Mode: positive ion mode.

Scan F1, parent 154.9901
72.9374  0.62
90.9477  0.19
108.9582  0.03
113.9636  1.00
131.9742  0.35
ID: Likely inorganic or metal-containing ion. RT 4 s.

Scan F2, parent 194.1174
58.0655  0.19 C3H8N+ loss of C8H8O2
107.0487  0.03 C7H7O+ loss of C4H9NO
135.0439  0.65 C8H7O2+ loss of C3H9N
194.1174  1.00 C11H16NO2+ (precursor)
ID: [M]+ of C11H16NO2; best candidate, uncertain: (4-carboxyphenyl)methyl-trimethylazanium, C[N+](C)(C)Cc1ccc(C(=O)O)cc1. RT 5 s.
Candidates for C11H16NO2 [M]+, with the chance of each: (4-carboxyphenyl)methyl-trimethylazanium, C[N+](C)(C)Cc1ccc(C(=O)O)cc1: 0.58; (3-carboxyphenyl)methyl-trimethylazanium, C[N+](C)(C)Cc1cccc(C(=O)O)c1: 0.06; not listed: 0.36

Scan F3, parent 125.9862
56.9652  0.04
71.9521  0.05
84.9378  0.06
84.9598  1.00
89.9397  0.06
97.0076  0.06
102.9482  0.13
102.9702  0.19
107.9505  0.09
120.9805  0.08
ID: Likely inorganic or metal-containing ion. RT 5 s.

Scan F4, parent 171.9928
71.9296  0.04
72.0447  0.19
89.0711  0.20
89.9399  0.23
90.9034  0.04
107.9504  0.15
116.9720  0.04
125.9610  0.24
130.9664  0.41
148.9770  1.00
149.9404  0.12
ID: Likely inorganic or metal-containing ion. RT 7 s.

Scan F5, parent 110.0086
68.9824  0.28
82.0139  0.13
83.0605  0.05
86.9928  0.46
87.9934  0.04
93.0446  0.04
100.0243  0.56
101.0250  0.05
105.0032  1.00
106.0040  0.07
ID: Reads as magnesium adduct ion (MgC3H4NO2+). RT 13 s.

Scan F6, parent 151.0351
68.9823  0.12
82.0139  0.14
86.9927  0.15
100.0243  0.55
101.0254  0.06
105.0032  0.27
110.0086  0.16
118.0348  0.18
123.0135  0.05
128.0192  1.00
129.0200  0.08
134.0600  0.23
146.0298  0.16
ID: Reads as magnesium adduct ion (MgC5H7N2O2+). RT 14 s.

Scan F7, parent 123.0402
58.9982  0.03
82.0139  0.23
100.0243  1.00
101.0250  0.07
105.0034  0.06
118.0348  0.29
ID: Reads as magnesium adduct ion (MgC4H7N2O+). RT 14 s.

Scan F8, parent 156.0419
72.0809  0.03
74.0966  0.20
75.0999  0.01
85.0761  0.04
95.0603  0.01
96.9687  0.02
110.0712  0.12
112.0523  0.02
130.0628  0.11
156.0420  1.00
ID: Likely inorganic or metal-containing ion. A better scan would help confirm this. RT 15 s.

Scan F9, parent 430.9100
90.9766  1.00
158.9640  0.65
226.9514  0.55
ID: Likely inorganic or metal-containing ion. RT 15 s.

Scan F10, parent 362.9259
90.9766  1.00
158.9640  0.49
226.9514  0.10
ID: Reads as salt cluster ion (C5H5O10Na6+). RT 15 s.

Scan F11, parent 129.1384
58.0656  0.12 C3H8N+ loss of C4H9N
70.0654  0.05 C4H8N+ loss of C3H9N
72.0811  0.06 C4H10N+ loss of C3H7N
83.0605  0.03
84.0445  1.00
84.0808  0.67 C5H10N+ loss of C2H7N
112.1120  0.99 C7H14N+ loss of NH3
113.1154  0.05
129.1385  0.59 C7H17N2+ (precursor)
ID: Composition C7H17N2+; not identified further. May be an in-source fragment. RT 16 s.

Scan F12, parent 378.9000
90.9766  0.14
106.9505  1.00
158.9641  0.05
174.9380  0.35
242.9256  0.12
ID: Likely inorganic or metal-containing ion. RT 16 s.

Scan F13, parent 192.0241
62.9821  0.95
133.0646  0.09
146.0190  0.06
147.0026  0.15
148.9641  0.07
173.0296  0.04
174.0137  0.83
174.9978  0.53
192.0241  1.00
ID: Precursor loses NH3 to 174.9978, H2O to 174.0137, CH3NO to 147.0026, C5H7NO3 to 62.9821. RT 17 s.

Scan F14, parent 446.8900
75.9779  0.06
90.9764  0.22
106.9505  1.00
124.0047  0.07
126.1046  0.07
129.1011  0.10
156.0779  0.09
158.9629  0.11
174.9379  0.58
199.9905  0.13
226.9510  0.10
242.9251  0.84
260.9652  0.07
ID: Likely inorganic or metal-containing ion. RT 18 s.

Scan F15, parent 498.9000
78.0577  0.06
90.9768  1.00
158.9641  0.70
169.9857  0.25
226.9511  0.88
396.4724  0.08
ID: Reads as salt cluster ion (C7H3O10F6Na6+). RT 18 s.

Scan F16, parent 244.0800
54.0232  0.04
55.0549  0.05 C4H7+ loss of C4H8NNaO6
70.0654  0.56 C4H8N+ loss of C4H7NaO6
72.0812  0.05 C4H10N+ loss of C4H5NaO6
84.0809  0.56 C5H10N+ loss of C3H5NaO6
86.0965  0.09 C5H12N+ loss of C3H3NaO6
114.0915  0.07 C6H12NO+ loss of C2H3NaO5
129.1022  0.10
130.0859  0.11 C6H12NO2+ loss of C2H3NaO4
146.0209  0.05
147.1133  0.07
161.9948  0.05
183.1310  0.05
192.0516  0.05
226.0686  0.10 C8H13NNaO5+ loss of H2O
244.0789  1.00 C8H15NNaO6+ (precursor)
ID: Best ion formula, uncertain: C8H15NNaO6+. RT 20 s.

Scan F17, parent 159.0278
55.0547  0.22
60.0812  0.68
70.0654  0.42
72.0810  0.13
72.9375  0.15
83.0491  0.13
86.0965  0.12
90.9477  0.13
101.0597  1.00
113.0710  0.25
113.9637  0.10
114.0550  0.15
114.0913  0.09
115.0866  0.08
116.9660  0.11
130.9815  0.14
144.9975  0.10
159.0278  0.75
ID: Likely inorganic or metal-containing ion. A better scan would help confirm this. RT 22 s.

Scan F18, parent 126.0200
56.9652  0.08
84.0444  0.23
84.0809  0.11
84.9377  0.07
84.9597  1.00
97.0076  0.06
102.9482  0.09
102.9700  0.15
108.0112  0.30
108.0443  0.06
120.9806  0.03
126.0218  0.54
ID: Likely formula C2H7NO3S ([M+H]+, ion C2H8NO3S+). Some main peaks are unassigned, so the spectrum may be mixed. RT 23 s.

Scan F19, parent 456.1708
121.1401  0.03
131.1145  0.03
157.9853  0.03
164.1740  0.03
279.1781  0.19 C12H24N4NaO2+ loss of C5H7NO2S2
302.7601  0.04
378.1576  0.03 C15H25N5NaO3S+ loss of C2H6OS
390.2102  0.13 C17H29N5NaO4+ loss of H2S2
456.1705  1.00 C17H31N5NaO4S2+ (precursor)
ID: Likely formula C17H31N5O4S2 ([M+Na]+, ion C17H31N5NaO4S2+). Another ion of the same compound would help confirm this. RT 24 s.

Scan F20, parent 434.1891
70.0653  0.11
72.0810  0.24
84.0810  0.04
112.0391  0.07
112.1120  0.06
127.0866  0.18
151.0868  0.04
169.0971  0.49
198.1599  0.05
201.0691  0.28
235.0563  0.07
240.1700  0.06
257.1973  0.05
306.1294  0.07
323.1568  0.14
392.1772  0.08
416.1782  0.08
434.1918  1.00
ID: Precursor loses H2O to 416.1782. Small ions: 169.0971 C8H13N2O2+, 151.0868 C8H11N2O+, 127.0866 C6H11N2O+, 112.1120 C7H14N+, 112.0391 C5H6NO2+, 84.0810 C5H10N+, 72.0810 C4H10N+, 70.0653 C4H8N+. Often a marker: 70.0653 (proline immonium); isomers are possible. RT 24 s.

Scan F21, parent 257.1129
72.0809  0.03
82.0654  0.05 C5H8N+ loss of C6H9NO5
84.0809  0.12 C5H10N+ loss of C6H7NO5
104.1069  0.11 C5H14NO+ loss of C6H3NO4
108.0444  0.47 C6H6NO+ loss of C5H11NO4
123.0553  0.05 C6H7N2O+ loss of C5H10O4
125.0709  1.00 C6H9N2O+ loss of C5H8O4
129.1025  0.04 C6H13N2O+ loss of C5H4O4
140.0680  0.14
150.0551  0.11 C8H8NO2+ loss of C3H9NO3
167.0814  0.48 C8H11N2O2+ loss of C3H6O3
180.0653  0.06 C9H10NO3+ loss of C2H7NO2
197.0918  0.06 C9H13N2O3+ loss of C2H4O2
221.0918  0.11 C11H13N2O3+ loss of 2 H2O
237.9817  0.04
239.1031  0.16 C11H15N2O4+ loss of H2O
240.0865  0.11 C11H14NO5+ loss of NH3
257.1135  0.70 C11H17N2O5+ (precursor)
ID: [M+H]+ of C11H16N2O5; best candidate, uncertain: 1-(beta-Ribofuranosyl)-1,4-dihydronicotinamide, NC(=O)C1=CN(C2OC(CO)C(O)C2O)C=CC1. RT 24 s.
Candidates for C11H16N2O5 [M+H]+, with the chance of each: 1-(beta-Ribofuranosyl)-1,4-dihydronicotinamide, NC(=O)C1=CN(C2OC(CO)C(O)C2O)C=CC1: 0.53; O=C(NC1OC(CO)C(O)C1O)C1C=NC=CC1: 0.06; not listed: 0.41

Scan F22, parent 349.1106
57.0069  0.04
64.8939  0.05
73.0474  0.05
84.0808  0.09
93.9795  0.04
121.9803  0.05
136.0617  0.12
217.0683  1.00 C7H14NaO6+ loss of C5H8O4
261.7068  0.06
349.1067  0.37 C12H22NaO10+ (precursor)
ID: Best ion formula, uncertain: C12H22NaO10+. A better scan would help confirm this. RT 24 s.

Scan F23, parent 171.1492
70.0654  0.09 C4H8N+ loss of C5H11NO
72.0446  0.55 C3H6NO+ loss of C6H13N
72.0810  0.24 C4H10N+ loss of C5H9NO
83.0855  0.11 C6H11+ loss of C3H8N2O
84.0444  0.08 C4H6NO+ loss of C5H13N
84.0807  0.07 C5H10N+ loss of C4H9NO
86.0964  0.25 C5H12N+ loss of C4H7NO
89.0709  1.00 C3H9N2O+ loss of C6H10
100.0756  0.09 C5H10NO+ loss of C4H9N
107.9500  0.08
116.9720  0.05
125.9611  0.07
126.0909  0.06 C7H12NO+ loss of C2H7N
130.9663  0.27
148.9768  0.48
153.0660  0.05
154.0863  0.05
171.1492  0.99 C9H19N2O+ (precursor)
ID: [M+H]+ of C9H18N2O; best candidate, uncertain: 3-Cyclohexyl-1,1-dimethylurea, CN(C)C(=O)NC1CCCCC1. RT 25 s.
Candidates for C9H18N2O [M+H]+, with the chance of each: 3-Cyclohexyl-1,1-dimethylurea, CN(C)C(=O)NC1CCCCC1: 0.56; not listed: 0.44

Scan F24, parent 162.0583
56.9652  0.18
58.0656  0.85 C3H8N+ loss of C3H4O2S
58.9954  0.21 C2H3S+ loss of C4H9NO2
60.0811  0.47 C3H10N+ loss of C3H2O2S
73.0110  0.26 C3H5S+ loss of C3H7NO2
84.9598  1.00
85.0285  0.11 C4H5O2+ loss of C2H7NS
86.9899  0.19 C3H3OS+ loss of C3H9NO
99.0262  0.23 C5H7S+ loss of CH5NO2
102.0914  0.19 C5H12NO+ loss of COS
102.9703  0.20
103.0387  0.68
105.0008  0.07 C3H5O2S+ loss of C3H7N
116.0528  0.27 C5H10NS+ loss of CH2O2
133.0174  0.10
139.0346  0.08
145.0319  0.56 C6H9O2S+ loss of NH3
162.0558  0.24
ID: Likely formula C6H11NO2S ([M+H]+, ion C6H12NO2S+). Likely class: Carboxylic acids and derivatives. A better scan would help confirm this. RT 25 s.
Candidates for C6H11NO2S [M+H]+, with the chance of each: CC1(C)NC(C(=O)O)CS1: 0.12; 2-ethyl-1,3-thiazolidine-4-carboxylic acid, CCC1NC(C(=O)O)CS1: 0.11; not listed: 0.77

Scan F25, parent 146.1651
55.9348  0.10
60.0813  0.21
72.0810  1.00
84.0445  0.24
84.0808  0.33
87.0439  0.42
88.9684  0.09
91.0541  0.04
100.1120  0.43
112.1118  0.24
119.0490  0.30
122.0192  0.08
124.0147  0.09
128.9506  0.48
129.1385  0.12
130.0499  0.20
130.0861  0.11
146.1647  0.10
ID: [M+H]+ of C7H19N3; best candidate, uncertain: spermidine, NCCCCNCCCN. RT 26 s.

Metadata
Organism or sample type: Rattus
MS platform: Q Exactive
Preparation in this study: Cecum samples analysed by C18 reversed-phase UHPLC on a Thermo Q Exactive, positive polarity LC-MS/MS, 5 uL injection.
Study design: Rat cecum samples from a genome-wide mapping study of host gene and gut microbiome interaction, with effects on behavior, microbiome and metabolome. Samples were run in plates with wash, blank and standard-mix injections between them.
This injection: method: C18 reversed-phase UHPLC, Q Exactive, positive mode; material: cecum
Data set: SEED - Rat Cecum
Repository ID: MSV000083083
